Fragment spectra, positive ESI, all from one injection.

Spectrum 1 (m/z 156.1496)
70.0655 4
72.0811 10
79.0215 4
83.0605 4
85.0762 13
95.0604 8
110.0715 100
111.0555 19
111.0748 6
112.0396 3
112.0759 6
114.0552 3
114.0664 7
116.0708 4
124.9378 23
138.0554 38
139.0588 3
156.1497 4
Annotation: Best ion formula, uncertain: C8H18N3+. The call may need more than this one scan. Much of the strong signal is not assigned to this ion. RT 0.2 min.

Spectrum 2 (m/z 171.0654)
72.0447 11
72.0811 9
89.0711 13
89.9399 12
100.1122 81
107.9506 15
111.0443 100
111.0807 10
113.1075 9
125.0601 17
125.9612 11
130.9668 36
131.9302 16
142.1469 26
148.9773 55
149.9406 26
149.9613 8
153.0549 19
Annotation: Likely formula C8H10O4 ([M+H]+, ion C8H11O4+). Much of the strong signal is not assigned to this ion. RT 1.5 min.

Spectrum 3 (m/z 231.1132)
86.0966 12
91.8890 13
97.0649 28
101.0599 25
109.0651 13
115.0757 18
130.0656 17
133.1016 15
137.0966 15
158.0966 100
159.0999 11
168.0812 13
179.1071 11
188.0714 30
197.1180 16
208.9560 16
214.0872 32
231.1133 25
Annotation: Likely Tetrahydroharman-3-carboxylic acid, CC1NC(C(=O)O)Cc2c1[nH]c1ccccc21 (C13H14N2O2, [M+H]+). Estimated probability 0.76. RT 2.1 min.
Candidates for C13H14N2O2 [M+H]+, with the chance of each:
  Tetrahydroharman-3-carboxylic acid, CC1NC(C(=O)O)Cc2c1[nH]c1ccccc21 0.76
  CC1c2c([nH]c3ccccc23)CNC1C(=O)O 0.06
  CC1NC(=O)C(O)Cc2c1[nH]c1ccccc21 0.05
  other 0.13
Assigned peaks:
  97.0649 C6H9O+
  101.0599 C5H9O2+
  109.0651 C7H9O+
  115.0757 C6H11O2+
  130.0656 C9H8N+ indolylmethyl (quinolinium)
  133.1016 C10H13+ (C3H2N2O2 lost)
  137.0966 C9H13O+ (C4H2N2O lost)
  158.0966 C11H12N+ (C2H3NO2 lost)
  168.0812 C12H10N+ (CH5NO2 lost)
  188.0714 C11H10NO2+ (C2H5N lost)
  214.0872 C13H12NO2+ (NH3 lost)
  231.1133 C13H15N2O2+ precursor

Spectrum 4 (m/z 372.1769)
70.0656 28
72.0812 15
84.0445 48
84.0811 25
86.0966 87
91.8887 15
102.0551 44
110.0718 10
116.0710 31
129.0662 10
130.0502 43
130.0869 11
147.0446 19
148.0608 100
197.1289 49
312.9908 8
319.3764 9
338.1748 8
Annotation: Likely formula C16H25N3O7 ([M+H]+, ion C16H26N3O7+). Class: Polypeptides. Estimated probability 0.89. RT 2.1 min.
Candidates, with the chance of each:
  CC(C)CC(NC(=O)C1CCC(=O)N1)C(=O)NC(CCC(=O)O)C(=O)O as [M+H]+ (in silico) 0.15
  Glu-Leu-Glu, CC(C)CC(NC(=O)C(N)CCC(=O)O)C(=O)NC(CCC(=O)O)C(=O)O as [M+H-H2O]+ 0.10
  other 0.75
Assigned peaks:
  70.0656 C4H8N+
  72.0812 C4H10N+
  84.0445 C4H6NO+
  84.0811 C5H10N+
  86.0966 C5H12N+
  102.0551 C4H8NO2+
  110.0718 C5H8N3+
  116.0710 C5H10NO2+
  129.0662 C5H9N2O2+
  130.0502 C5H8NO3+
  130.0869 C6H12NO2+
  147.0446 C9H7O2+
  148.0608 C5H10NO4+
  197.1289 C10H17N2O2+

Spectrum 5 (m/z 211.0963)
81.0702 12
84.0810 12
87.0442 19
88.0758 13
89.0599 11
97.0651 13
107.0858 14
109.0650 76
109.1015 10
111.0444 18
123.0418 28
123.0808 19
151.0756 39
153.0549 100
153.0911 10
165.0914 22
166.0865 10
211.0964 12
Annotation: Losses from the precursor: CH2O2 to 165.0914, C2H4O2 to 151.0756. Fragments with one fitting formula: 153.0549 C8H9O3+, 123.0808 C8H11O+, 111.0444 C6H7O2+, 109.1015 C8H13+, 109.0650 C7H9O+, 107.0858 C8H11+, 97.0651 C6H9O+, 89.0599 C4H9O2+, 88.0758 C4H10NO+, 87.0442 C4H7O2+, 81.0702 C6H9+. RT 2.2 min.

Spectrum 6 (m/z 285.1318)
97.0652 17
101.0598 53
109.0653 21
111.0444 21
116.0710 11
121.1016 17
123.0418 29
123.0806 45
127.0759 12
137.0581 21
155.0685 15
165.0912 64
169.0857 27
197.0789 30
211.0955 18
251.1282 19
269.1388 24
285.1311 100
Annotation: Fragments with one fitting formula: 127.0759 C7H11O2+, 121.1016 C9H13+, 116.0710 C5H10NO2+, 111.0444 C6H7O2+, 109.0653 C7H9O+, 97.0652 C6H9O+. RT 2.8 min.

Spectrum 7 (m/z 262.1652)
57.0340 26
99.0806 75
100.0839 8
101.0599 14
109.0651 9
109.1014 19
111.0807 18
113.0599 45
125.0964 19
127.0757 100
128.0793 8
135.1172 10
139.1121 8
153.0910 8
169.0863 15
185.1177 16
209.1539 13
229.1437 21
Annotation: Likely formula C12H20O5 ([M+NH4]+, ion C12H24NO5+). Estimated probability 0.87. RT 3.1 min.
Assigned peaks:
  57.0340 C3H5O+
  99.0806 C6H11O+
  101.0599 C5H9O2+
  109.0651 C7H9O+
  109.1014 C8H13+
  111.0807 C7H11O+
  113.0599 C6H9O2+
  125.0964 C8H13O+
  127.0757 C7H11O2+
  135.1172 C10H15+
  139.1121 C9H15O+
  153.0910 C9H13O2+
  169.0863 C9H13O3+ (C3H11NO2 lost)
  185.1177 C10H17O3+ (C2H7NO2 lost)

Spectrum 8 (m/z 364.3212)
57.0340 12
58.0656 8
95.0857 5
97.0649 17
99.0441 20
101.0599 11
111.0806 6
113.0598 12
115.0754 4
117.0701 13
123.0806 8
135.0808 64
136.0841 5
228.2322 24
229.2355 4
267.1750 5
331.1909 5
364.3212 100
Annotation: Best ion formula, uncertain: C23H42NO2+. Estimated probability 0.86. RT 3.5 min.
Assigned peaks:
  57.0340 C3H5O+
  58.0656 C3H8N+
  95.0857 C7H11+
  97.0649 C6H9O+
  99.0441 C5H7O2+
  101.0599 C5H9O2+
  111.0806 C7H11O+
  113.0598 C6H9O2+
  115.0754 C6H11O2+
  117.0701 C9H9+
  123.0806 C8H11O+
  135.0808 C9H11O+
  228.2322 C14H30NO+
  364.3212 C23H42NO2+ precursor

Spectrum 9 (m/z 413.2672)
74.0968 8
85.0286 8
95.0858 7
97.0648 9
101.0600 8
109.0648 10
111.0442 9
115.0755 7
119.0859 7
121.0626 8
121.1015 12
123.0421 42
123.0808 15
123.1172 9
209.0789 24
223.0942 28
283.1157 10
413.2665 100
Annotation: Best ion formula, uncertain: C24H38NaO4+. Estimated probability 0.61. RT 3.8 min.
Assigned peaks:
  85.0286 C4H5O2+
  95.0858 C7H11+
  97.0648 C6H9O+
  101.0600 C5H9O2+
  109.0648 C7H9O+
  111.0442 C6H7O2+
  115.0755 C6H11O2+
  119.0859 C9H11+
  121.0626 C6H10NaO+
  121.1015 C9H13+
  123.0421 C5H8NaO2+
  123.0808 C8H11O+
  123.1172 C9H15+
  209.0789 C9H14NaO4+
  223.0942 C10H16NaO4+
  413.2665 C24H38NaO4+ precursor

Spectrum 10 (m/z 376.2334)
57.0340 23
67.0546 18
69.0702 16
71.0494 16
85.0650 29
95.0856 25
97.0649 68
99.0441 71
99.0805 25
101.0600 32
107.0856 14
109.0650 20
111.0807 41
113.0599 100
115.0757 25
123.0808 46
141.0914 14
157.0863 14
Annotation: Best ion formula, uncertain: C18H34NO7+. Estimated probability 0.83. RT 4.0 min.
Candidates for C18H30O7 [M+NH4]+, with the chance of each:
  COC(=O)C=C(C)CC1OCC(C2OC2CC(C)C(C)O)C(O)C1O 0.06
  COC(=O)C=C(C)C(O)C1OCC(CC=CC(C)C(C)O)C(O)C1O 0.06
  COC(=O)C=C(C)CC1OCC(O)(CC=CC(C)C(C)O)C(O)C1O 0.04
  COC(=O)C=C(C)CC1OCC(CC2OC2C(C)C(C)O)C(O)C1O (in silico) 0.04
  other 0.80
Assigned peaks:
  57.0340 C3H5O+
  67.0546 C5H7+
  69.0702 C5H9+
  71.0494 C4H7O+
  85.0650 C5H9O+
  95.0856 C7H11+
  97.0649 C6H9O+
  99.0441 C5H7O2+
  99.0805 C6H11O+
  101.0600 C5H9O2+
  107.0856 C8H11+
  109.0650 C7H9O+
  111.0807 C7H11O+
  113.0599 C6H9O2+
  115.0757 C6H11O2+
  123.0808 C8H11O+
  141.0914 C8H13O2+
  157.0863 C8H13O3+

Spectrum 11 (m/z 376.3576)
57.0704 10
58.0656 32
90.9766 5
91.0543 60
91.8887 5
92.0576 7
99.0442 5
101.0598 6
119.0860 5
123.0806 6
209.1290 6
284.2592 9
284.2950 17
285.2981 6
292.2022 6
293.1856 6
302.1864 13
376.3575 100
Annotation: Likely formula C25H45NO ([M+H]+, ion C25H46NO+). Class: Benzene and substituted derivatives. Estimated probability 0.74. RT 4.7 min.
Assigned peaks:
  57.0704 C4H9+
  58.0656 C3H8N+
  91.0543 C7H7+
  119.0860 C9H11+
  123.0806 C8H11O+
  284.2950 C18H38NO+ (C7H8 lost)
  376.3575 C25H46NO+ precursor

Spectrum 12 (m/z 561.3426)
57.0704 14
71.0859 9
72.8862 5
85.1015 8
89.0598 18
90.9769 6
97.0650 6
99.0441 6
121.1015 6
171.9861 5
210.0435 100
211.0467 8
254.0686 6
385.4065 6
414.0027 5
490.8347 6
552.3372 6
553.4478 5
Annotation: Fragments with one fitting formula: 121.1015 C9H13+, 97.0650 C6H9O+, 89.0598 C4H9O2+, 85.1015 C6H13+, 71.0859 C5H11+, 57.0704 C4H9+. RT 4.9 min.

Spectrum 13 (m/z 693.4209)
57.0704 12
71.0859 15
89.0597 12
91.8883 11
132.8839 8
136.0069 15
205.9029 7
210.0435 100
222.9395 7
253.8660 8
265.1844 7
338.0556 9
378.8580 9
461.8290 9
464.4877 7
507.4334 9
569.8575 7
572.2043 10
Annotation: Fragments with one fitting formula: 89.0597 C4H9O2+, 71.0859 C5H11+, 57.0704 C4H9+. RT 5.0 min.

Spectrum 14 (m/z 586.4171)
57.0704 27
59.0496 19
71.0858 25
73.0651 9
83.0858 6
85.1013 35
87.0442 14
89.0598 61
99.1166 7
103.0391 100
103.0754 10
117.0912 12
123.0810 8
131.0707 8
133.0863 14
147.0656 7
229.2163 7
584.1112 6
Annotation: [M+NH4]+ of C28H56O11; a weak lead is CCCCCCCCCCOCCOCCOCCOCCOCCOCCOCCOCCOCC(=O)O or something close to it. Class: Carboxylic acids and derivatives. Estimated probability 0.68. RT 5.4 min.
Candidates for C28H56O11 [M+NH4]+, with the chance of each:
  CCCCCCCCCCOCCOCCOCCOCCOCCOCCOCCOCCOCC(=O)O 0.68
  other 0.32
Assigned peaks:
  57.0704 C4H9+
  59.0496 C3H7O+
  71.0858 C5H11+
  73.0651 C4H9O+
  83.0858 C6H11+
  85.1013 C6H13+
  87.0442 C4H7O2+
  89.0598 C4H9O2+
  99.1166 C7H15+
  103.0391 C4H7O3+
  103.0754 C5H11O2+
  117.0912 C6H13O2+
  123.0810 C8H11O+
  131.0707 C6H11O3+
  133.0863 C6H13O3+
  147.0656 C6H11O4+
  229.2163 C14H29O2+

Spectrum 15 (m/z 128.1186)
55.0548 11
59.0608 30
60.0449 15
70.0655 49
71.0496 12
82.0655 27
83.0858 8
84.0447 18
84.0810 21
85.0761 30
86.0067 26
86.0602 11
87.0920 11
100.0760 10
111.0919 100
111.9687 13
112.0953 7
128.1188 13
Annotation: Likely formula C6H13N3 ([M+H]+, ion C6H14N3+). Estimated probability 0.78. RT 6.6 min.
Assigned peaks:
  55.0548 C4H7+ (C2H7N3 lost)
  59.0608 C2H7N2+ (C4H7N lost)
  70.0655 C4H8N+ (C2H6N2 lost)
  82.0655 C5H8N+ (CH6N2 lost)
  84.0810 C5H10N+ (CH4N2 lost)
  85.0761 C4H9N2+ (C2H5N lost)
  87.0920 C4H11N2+ (C2H3N lost)
  111.0919 C6H11N2+ (NH3 lost)
  128.1188 C6H14N3+ precursor

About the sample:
Species: Mus musculus
Acquired on: Q Exactive
Study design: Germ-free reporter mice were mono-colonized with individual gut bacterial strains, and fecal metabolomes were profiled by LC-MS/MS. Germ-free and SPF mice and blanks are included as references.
This injection: material: feces; treatment: mono-colonized with Bacteroides ovatus
Data set: Mono-Colonized GF Reporter Mice
MassIVE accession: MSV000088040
